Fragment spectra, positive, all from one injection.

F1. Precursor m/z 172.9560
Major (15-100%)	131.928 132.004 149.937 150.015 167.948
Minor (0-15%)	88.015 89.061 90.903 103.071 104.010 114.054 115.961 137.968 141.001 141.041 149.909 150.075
Likely inorganic or metal-containing ion. (p = 0.80). Eluted at 5.4 min.

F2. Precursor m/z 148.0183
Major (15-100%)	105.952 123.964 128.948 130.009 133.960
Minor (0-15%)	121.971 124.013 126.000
Likely inorganic or metal-containing ion. (p = 0.80). Eluted at 5.2 min.

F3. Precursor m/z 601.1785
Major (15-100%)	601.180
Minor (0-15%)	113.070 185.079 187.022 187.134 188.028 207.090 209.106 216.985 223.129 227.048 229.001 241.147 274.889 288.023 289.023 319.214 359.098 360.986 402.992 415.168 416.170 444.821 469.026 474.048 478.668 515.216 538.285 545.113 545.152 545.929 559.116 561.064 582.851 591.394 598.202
Mass differences fit C4H8 to 545.113. Small ions: 113.070 C5H9N2O+. Eluted at 5.5 min.

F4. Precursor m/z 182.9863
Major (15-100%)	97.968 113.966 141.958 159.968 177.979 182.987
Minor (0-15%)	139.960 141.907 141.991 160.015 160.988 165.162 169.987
Likely inorganic or metal-containing ion. (p = 0.80). Eluted at 5.2 min.

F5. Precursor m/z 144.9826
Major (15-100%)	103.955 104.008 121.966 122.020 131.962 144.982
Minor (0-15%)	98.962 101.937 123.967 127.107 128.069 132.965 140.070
Probably not a sample metabolite as such: chromium adduct ion, CrC2H7NO3+. (p = 0.86). Eluted at 5.3 min.

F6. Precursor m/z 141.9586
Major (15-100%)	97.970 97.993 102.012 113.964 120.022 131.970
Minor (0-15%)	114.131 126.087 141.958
Likely inorganic or metal-containing ion. (p = 0.80). Eluted at 5.3 min.

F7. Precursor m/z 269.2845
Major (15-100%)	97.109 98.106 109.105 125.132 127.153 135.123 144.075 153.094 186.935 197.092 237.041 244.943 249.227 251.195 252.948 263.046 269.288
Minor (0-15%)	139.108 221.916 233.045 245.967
Ion formula probably C18H37O+. This scan alone may not settle the call. Much of the strong signal is not assigned to this ion. Eluted at 5.4 min.

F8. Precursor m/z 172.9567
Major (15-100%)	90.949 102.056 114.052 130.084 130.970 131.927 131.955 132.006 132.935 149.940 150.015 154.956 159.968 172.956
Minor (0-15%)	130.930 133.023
Likely inorganic or metal-containing ion. This scan alone may not settle the call. (p = 0.78). Eluted at 5.4 min.

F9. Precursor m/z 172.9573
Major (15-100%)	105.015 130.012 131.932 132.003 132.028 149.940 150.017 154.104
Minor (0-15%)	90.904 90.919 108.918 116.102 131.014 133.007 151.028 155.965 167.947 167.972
Likely inorganic or metal-containing ion. This scan alone may not settle the call. (p = 0.78). Eluted at 5.3 min.

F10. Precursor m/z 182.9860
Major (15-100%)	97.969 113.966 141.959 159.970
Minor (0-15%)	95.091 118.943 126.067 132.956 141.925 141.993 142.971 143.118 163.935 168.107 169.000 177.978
Likely inorganic or metal-containing ion. (p = 0.80). Eluted at 5.3 min.

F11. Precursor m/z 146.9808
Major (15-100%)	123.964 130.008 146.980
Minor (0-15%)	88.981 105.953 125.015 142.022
Likely inorganic or metal-containing ion. (p = 0.80). Eluted at 5.3 min.

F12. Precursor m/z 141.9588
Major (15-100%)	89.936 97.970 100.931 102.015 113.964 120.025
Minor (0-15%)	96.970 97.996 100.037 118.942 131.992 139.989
Likely inorganic or metal-containing ion. (p = 0.80). Eluted at 5.3 min.

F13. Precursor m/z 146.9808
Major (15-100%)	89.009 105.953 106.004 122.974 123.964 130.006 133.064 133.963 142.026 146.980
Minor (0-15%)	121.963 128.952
Likely inorganic or metal-containing ion. (p = 0.80). Eluted at 5.3 min.

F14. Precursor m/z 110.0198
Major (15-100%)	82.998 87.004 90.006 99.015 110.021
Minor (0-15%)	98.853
Probably not a sample metabolite as such: magnesium adduct ion, MgC2H7O2Na+. This scan alone may not settle the call. (p = 0.78). Eluted at 5.6 min.

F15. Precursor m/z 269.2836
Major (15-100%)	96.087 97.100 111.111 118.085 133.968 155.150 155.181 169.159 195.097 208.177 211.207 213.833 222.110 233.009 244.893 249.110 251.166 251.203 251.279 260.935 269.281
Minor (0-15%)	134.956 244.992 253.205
Small ions: 169.159 C11H21O+, 97.100 C7H13+. Eluted at 5.3 min.

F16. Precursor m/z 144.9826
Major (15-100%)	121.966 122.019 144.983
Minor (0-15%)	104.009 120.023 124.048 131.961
Likely inorganic or metal-containing ion. (p = 0.80). Eluted at 5.5 min.

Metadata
Source: Homo sapiens
Mass spectrometer: maXis
Study design: Saliva from children with severe dental caries and caries-free children was profiled by untargeted LC-MS/MS to check whether small-molecule profiles differ with oral health status. The results were compared with biosynthetic gene clusters predicted from oral metagenomes.
Sample: material: saliva; method: C18 reverse phase, ESI positive, maXis; extract: methanol-water (4:1)
Study: Children Saliva
